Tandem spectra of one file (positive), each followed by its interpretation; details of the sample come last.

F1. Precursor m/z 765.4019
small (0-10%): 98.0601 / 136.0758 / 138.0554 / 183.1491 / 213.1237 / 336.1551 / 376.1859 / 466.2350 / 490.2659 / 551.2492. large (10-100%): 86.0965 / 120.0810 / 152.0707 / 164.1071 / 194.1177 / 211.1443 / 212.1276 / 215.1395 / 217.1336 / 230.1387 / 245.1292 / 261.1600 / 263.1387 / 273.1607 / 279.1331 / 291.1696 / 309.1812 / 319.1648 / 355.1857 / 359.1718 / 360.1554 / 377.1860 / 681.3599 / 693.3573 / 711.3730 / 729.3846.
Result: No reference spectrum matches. No confident formula. Losses from the precursor: 2 H2O to 729.3846, 3 H2O to 711.3730. Fragments with one fitting formula: 152.0707 C8H10NO2+, 120.0810 C8H10N+, 86.0965 C5H12N+. Often a marker: 120.0810 (phenylalanine immonium), 86.0965 (leucine or isoleucine immonium); isomers are possible. Eluted at 182 s.

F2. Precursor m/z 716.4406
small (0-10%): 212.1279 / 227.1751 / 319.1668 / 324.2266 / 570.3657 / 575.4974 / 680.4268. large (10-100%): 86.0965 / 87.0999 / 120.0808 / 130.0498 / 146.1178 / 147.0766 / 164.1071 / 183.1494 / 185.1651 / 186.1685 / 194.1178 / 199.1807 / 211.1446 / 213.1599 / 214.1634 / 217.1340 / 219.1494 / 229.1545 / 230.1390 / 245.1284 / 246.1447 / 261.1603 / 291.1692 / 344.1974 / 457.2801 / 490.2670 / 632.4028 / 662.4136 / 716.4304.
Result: Tentative composition C31H67NNaO15+. Another ion of the same compound would help confirm this. Eluted at 182 s.

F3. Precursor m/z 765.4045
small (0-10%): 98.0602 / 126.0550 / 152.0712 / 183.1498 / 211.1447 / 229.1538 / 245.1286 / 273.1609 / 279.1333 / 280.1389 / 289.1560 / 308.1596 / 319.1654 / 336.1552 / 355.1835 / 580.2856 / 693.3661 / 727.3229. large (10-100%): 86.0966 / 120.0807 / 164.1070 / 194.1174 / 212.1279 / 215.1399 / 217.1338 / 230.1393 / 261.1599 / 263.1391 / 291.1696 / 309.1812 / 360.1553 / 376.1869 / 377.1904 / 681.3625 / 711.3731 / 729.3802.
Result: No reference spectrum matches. No confident formula. Losses from the precursor: 3 H2O to 711.3731. Fragments with one fitting formula: 152.0712 C8H10NO2+, 120.0807 C8H10N+, 98.0602 C5H8NO+, 86.0966 C5H12N+. Often a marker: 120.0807 (phenylalanine immonium), 86.0966 (leucine or isoleucine immonium); isomers are possible. Eluted at 182 s.

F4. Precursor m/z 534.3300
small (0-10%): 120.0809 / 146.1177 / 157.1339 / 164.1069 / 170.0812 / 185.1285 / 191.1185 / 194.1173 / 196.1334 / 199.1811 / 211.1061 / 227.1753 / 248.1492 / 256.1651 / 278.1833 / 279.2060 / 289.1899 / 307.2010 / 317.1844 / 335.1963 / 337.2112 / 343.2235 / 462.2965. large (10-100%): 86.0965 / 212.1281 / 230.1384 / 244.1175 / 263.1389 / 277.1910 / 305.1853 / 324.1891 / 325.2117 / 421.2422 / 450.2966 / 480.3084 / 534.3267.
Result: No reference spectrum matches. No confident formula. Fragments with one fitting formula: 157.1339 C8H17N2O+, 146.1177 C7H16NO2+, 120.0809 C8H10N+, 86.0965 C5H12N+. Often a marker: 120.0809 (phenylalanine immonium), 86.0965 (leucine or isoleucine immonium); isomers are possible. Eluted at 184 s.

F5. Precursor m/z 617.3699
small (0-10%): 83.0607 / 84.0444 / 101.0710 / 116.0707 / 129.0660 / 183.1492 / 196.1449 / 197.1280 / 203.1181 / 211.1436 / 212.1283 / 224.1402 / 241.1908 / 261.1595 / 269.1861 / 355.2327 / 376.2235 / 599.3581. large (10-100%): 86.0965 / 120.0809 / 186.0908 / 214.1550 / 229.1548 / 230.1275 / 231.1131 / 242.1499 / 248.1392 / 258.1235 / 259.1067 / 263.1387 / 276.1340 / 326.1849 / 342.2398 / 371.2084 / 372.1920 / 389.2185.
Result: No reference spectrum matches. Candidate ion formulas, none certain: C36H49N4O5+ 0.15. Fragments with one fitting formula: 129.0660 C5H9N2O2+, 120.0809 C8H10N+, 116.0707 C5H10NO2+, 101.0710 C4H9N2O+, 86.0965 C5H12N+, 84.0444 C4H6NO+, 83.0607 C4H7N2+. Often a marker: 120.0809 (phenylalanine immonium), 86.0965 (leucine or isoleucine immonium); isomers are possible. Eluted at 184 s.

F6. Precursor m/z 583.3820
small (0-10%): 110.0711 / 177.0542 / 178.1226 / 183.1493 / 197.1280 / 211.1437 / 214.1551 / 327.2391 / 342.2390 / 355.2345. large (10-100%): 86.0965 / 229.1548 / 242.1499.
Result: C28H51N6O7+; most likely C28H50N6O7 as [M+H]+. No structure assigned. Eluted at 185 s.
Fragment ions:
m/z 86.0965 C5H12N+
m/z 110.0711 C5H8N3+
m/z 183.1493 C10H19N2O+
m/z 197.1280 C10H17N2O2+
m/z 229.1548 C11H21N2O3+
m/z 242.1499 C11H20N3O3+
m/z 327.2391 C16H31N4O3+
m/z 342.2390 C17H32N3O4+
m/z 355.2345 C17H31N4O4+

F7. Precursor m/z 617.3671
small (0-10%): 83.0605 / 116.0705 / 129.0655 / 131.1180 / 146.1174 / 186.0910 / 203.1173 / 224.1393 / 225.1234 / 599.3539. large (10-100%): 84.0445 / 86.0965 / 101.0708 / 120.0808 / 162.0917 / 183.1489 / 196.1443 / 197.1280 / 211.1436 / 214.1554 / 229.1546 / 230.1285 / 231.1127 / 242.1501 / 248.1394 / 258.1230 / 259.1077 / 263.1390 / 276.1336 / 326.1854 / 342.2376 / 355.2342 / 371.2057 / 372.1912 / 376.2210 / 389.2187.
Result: C31H49N6O7+; most likely C31H48N6O7 as [M+H]+. No structure assigned. Likely class: Polypeptides. A better scan would help confirm this. Eluted at 185 s.
Fragment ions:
m/z 84.0445 C4H6NO+
m/z 86.0965 C5H12N+
m/z 101.0708 C4H9N2O+
m/z 116.0705 C5H10NO2+
m/z 120.0808 C8H10N+
m/z 129.0655 C5H9N2O2+
m/z 131.1180 C6H15N2O+
m/z 146.1174 C7H16NO2+
m/z 162.0917 C10H12NO+
m/z 183.1489 C10H19N2O+
m/z 186.0910 C12H12NO+
m/z 196.1443 C10H18N3O+
m/z 197.1280 C10H17N2O2+
m/z 203.1173 C12H15N2O+
m/z 211.1436 C11H19N2O2+
m/z 214.1554 C10H20N3O2+
m/z 224.1393 C11H18N3O2+
m/z 225.1234 C11H17N2O3+
m/z 229.1546 C11H21N2O3+
m/z 230.1285 C13H16N3O+
m/z 231.1127 C13H15N2O2+
m/z 242.1501 C11H20N3O3+
m/z 248.1394 C13H18N3O2+
m/z 258.1230 C14H16N3O2+
m/z 259.1077 C14H15N2O3+
m/z 263.1390 C14H19N2O3+
m/z 276.1336 C14H18N3O3+
m/z 326.1854 C19H24N3O2+
m/z 342.2376 C17H32N3O4+
m/z 355.2342 C17H31N4O4+
m/z 372.1912 C20H26N3O4+
m/z 389.2187 C20H29N4O4+
m/z 599.3539 C31H47N6O6+ (loss of H2O)

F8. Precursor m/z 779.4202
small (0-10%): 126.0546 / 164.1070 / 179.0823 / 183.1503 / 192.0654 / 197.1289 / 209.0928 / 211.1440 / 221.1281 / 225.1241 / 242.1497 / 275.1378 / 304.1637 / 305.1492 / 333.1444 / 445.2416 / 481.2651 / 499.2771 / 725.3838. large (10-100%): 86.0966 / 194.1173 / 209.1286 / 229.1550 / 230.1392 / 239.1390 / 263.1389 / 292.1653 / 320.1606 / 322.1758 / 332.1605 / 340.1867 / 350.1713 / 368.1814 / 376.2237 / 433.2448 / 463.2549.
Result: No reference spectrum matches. No confident formula. Fragments with one fitting formula: 86.0966 C5H12N+. Often a marker: 86.0966 (leucine or isoleucine immonium); isomers are possible. Eluted at 186 s.

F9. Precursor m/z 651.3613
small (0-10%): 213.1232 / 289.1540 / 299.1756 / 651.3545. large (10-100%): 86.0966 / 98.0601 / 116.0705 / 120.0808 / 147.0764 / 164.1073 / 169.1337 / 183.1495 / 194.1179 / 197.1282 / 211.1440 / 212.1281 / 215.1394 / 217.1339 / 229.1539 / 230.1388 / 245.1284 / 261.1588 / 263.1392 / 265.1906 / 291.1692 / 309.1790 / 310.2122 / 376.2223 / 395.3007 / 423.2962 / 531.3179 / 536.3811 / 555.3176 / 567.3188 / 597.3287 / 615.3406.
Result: C32H51N4O10+; most likely C32H50N4O10 as [M+H]+. No structure assigned. A better scan would help confirm this. Eluted at 186 s.
Fragment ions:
m/z 86.0966 C5H12N+
m/z 98.0601 C5H8NO+
m/z 116.0705 C5H10NO2+
m/z 120.0808 C8H10N+
m/z 147.0764 C5H11N2O3+
m/z 164.1073 C10H14NO+
m/z 169.1337 C9H17N2O+
m/z 183.1495 C10H19N2O+
m/z 194.1179 C11H16NO2+
m/z 197.1282 C10H17N2O2+
m/z 211.1440 C11H19N2O2+
m/z 212.1281 C11H18NO3+
m/z 213.1232 C10H17N2O3+
m/z 215.1394 C10H19N2O3+
m/z 217.1339 C13H17N2O+
m/z 229.1539 C11H21N2O3+
m/z 230.1388 C11H20NO4+
m/z 245.1284 C14H17N2O2+
m/z 261.1588 C15H21N2O2+
m/z 263.1392 C14H19N2O3+
m/z 265.1906 C15H25N2O2+
m/z 289.1540 C16H21N2O3+
m/z 291.1692 C16H23N2O3+
m/z 299.1756 C18H23N2O2+
m/z 310.2122 C16H28N3O3+
m/z 376.2223 C20H30N3O4+
m/z 597.3287 C32H45N4O7+ (loss of 3 H2O)
m/z 615.3406 C32H47N4O8+ (loss of 2 H2O)
m/z 651.3545 C32H51N4O10+ (precursor)

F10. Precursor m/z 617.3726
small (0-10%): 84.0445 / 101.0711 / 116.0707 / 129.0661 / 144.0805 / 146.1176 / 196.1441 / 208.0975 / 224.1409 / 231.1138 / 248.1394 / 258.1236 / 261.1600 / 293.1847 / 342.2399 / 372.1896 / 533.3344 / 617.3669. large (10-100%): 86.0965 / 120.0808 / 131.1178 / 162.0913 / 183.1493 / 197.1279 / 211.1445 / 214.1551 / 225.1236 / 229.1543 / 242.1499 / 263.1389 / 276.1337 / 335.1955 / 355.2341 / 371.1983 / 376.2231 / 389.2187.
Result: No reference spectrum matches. No confident formula. Fragments with one fitting formula: 120.0808 C8H10N+, 116.0707 C5H10NO2+, 101.0711 C4H9N2O+, 86.0965 C5H12N+, 84.0445 C4H6NO+. Often a marker: 120.0808 (phenylalanine immonium), 86.0965 (leucine or isoleucine immonium); isomers are possible. Eluted at 186 s.

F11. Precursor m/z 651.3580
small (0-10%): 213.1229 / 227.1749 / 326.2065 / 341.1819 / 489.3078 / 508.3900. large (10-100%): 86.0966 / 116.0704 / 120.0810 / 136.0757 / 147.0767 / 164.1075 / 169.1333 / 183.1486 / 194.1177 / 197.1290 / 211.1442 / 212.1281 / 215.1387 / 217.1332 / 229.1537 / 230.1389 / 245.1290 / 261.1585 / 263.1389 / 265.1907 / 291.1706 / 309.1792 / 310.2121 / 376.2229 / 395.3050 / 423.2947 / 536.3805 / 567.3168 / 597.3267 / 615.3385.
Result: C32H51N4O10+; most likely C32H50N4O10 as [M+H]+. No structure assigned. A better scan would help confirm this. Eluted at 187 s.
Fragment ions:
m/z 86.0966 C5H12N+
m/z 116.0704 C5H10NO2+
m/z 120.0810 C8H10N+
m/z 136.0757 C8H10NO+
m/z 147.0767 C5H11N2O3+
m/z 164.1075 C10H14NO+
m/z 169.1333 C9H17N2O+
m/z 183.1486 C10H19N2O+
m/z 194.1177 C11H16NO2+
m/z 197.1290 C10H17N2O2+
m/z 211.1442 C11H19N2O2+
m/z 212.1281 C11H18NO3+
m/z 213.1229 C10H17N2O3+
m/z 215.1387 C10H19N2O3+
m/z 217.1332 C13H17N2O+
m/z 227.1749 C12H23N2O2+
m/z 229.1537 C11H21N2O3+
m/z 230.1389 C11H20NO4+
m/z 245.1290 C14H17N2O2+
m/z 261.1585 C15H21N2O2+
m/z 263.1389 C14H19N2O3+
m/z 265.1907 C15H25N2O2+
m/z 291.1706 C16H23N2O3+
m/z 309.1792 C16H25N2O4+
m/z 310.2121 C16H28N3O3+
m/z 326.2065 C16H28N3O4+
m/z 376.2229 C20H30N3O4+
m/z 395.3050 C26H39N2O+
m/z 489.3078 C26H41N4O5+
m/z 597.3267 C32H45N4O7+ (loss of 3 H2O)
m/z 615.3385 C32H47N4O8+ (loss of 2 H2O)

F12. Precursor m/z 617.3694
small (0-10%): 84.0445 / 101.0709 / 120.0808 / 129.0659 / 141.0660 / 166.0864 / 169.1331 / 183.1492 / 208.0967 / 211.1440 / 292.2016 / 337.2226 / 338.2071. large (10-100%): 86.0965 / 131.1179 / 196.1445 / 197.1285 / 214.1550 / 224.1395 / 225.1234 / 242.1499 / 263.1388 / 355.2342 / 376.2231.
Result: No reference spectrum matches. Candidate ion formulas, none certain: C36H49N4O5+ 0.15. Fragments with one fitting formula: 86.0965 C5H12N+. Often a marker: 86.0965 (leucine or isoleucine immonium); isomers are possible. Eluted at 188 s.

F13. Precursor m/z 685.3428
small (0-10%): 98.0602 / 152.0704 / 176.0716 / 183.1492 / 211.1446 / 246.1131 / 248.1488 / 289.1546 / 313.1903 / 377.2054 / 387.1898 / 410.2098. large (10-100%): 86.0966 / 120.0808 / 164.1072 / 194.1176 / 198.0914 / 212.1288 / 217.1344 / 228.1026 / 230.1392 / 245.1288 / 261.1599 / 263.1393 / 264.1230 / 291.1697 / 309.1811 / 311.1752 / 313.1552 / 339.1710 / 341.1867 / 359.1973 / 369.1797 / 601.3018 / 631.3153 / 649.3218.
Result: Tentative composition C35H49N4O10+. Eluted at 189 s.
Fragment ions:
m/z 86.0966 C5H12N+
m/z 98.0602 C5H8NO+
m/z 120.0808 C8H10N+
m/z 152.0704 C8H10NO2+
m/z 164.1072 C10H14NO+
m/z 176.0716 C10H10NO2+
m/z 183.1492 C10H19N2O+
m/z 194.1176 C11H16NO2+
m/z 198.0914 C13H12NO+
m/z 211.1446 C11H19N2O2+
m/z 212.1288 C11H18NO3+
m/z 217.1344 C13H17N2O+
m/z 228.1026 C14H14NO2+
m/z 230.1392 C11H20NO4+
m/z 245.1288 C14H17N2O2+
m/z 246.1131 C14H16NO3+
m/z 248.1488 C11H22NO5+
m/z 261.1599 C15H21N2O2+
m/z 263.1393 C14H19N2O3+
m/z 264.1230 C14H18NO4+
m/z 289.1546 C16H21N2O3+
m/z 291.1697 C16H23N2O3+
m/z 309.1811 C16H25N2O4+
m/z 311.1752 C19H23N2O2+
m/z 313.1552 C18H21N2O3+
m/z 313.1903 C19H25N2O2+
m/z 339.1710 C20H23N2O3+
m/z 341.1867 C20H25N2O3+
m/z 359.1973 C20H27N2O4+
m/z 369.1797 C21H25N2O4+
m/z 377.2054 C20H29N2O5+
m/z 387.1898 C21H27N2O5+
m/z 631.3153 C35H43N4O7+ (loss of 3 H2O)
m/z 649.3218 C35H45N4O8+ (loss of 2 H2O)

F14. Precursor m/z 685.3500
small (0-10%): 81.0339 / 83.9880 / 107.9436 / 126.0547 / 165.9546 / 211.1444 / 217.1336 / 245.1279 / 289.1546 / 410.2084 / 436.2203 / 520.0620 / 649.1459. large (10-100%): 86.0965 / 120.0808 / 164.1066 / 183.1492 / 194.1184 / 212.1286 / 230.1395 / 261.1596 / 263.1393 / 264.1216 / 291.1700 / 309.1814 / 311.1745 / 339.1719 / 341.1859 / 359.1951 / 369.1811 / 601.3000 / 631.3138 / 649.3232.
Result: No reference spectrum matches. No confident formula. Fragments with one fitting formula: 120.0808 C8H10N+, 86.0965 C5H12N+, 81.0339 C5H5O+. Often a marker: 120.0808 (phenylalanine immonium), 86.0965 (leucine or isoleucine immonium); isomers are possible. Eluted at 190 s.

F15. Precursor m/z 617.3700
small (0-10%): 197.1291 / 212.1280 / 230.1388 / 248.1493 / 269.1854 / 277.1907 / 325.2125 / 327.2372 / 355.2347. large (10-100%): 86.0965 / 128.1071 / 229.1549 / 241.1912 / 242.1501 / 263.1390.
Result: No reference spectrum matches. No confident formula. Fragments with one fitting formula: 128.1071 C7H14NO+, 86.0965 C5H12N+. Often a marker: 86.0965 (leucine or isoleucine immonium); isomers are possible. Eluted at 195 s.

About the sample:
Sample origin: Zea mays, Bacillus subtilis
Acquired on: Q-Exactive
Preparation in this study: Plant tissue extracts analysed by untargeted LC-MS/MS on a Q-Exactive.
This injection: time: time point T2; material: seed
Study: Corn Time Laps II
